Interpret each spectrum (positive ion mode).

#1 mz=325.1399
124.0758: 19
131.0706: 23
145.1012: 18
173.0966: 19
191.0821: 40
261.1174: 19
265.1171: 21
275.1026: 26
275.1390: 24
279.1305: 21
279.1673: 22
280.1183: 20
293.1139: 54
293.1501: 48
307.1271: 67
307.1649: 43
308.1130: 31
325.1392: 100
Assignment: Fragments with one fitting formula: 145.1012 C11H13+, 131.0706 C6H11O3+, 124.0758 C7H10NO+. Retention 3.7 min.

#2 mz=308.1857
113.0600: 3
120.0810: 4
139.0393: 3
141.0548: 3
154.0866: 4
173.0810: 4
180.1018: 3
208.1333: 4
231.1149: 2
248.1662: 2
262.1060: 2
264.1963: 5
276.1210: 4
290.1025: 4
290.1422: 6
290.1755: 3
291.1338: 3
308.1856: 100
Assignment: Fragments with one fitting formula: 173.0810 C8H13O4+, 154.0866 C8H12NO2+, 141.0548 C7H9O3+, 139.0393 C7H7O3+, 120.0810 C8H10N+, 113.0600 C6H9O2+. Often a marker: 120.0810 (phenylalanine immonium); isomers are possible. Retention 3.8 min.

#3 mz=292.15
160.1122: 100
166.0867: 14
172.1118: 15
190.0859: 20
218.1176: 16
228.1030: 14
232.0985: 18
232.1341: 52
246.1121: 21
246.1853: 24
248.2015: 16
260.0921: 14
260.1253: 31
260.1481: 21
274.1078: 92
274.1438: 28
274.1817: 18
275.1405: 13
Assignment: Unassigned. Retention 3.8 min.

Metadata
Source given for the study: environmental samples
Mass spectrometer: Q Exactive
Preparation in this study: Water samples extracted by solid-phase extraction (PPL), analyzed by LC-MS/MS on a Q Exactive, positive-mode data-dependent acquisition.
Extract: solid-phase extraction (PPL)
Setting: coral reef, Moorea
Material: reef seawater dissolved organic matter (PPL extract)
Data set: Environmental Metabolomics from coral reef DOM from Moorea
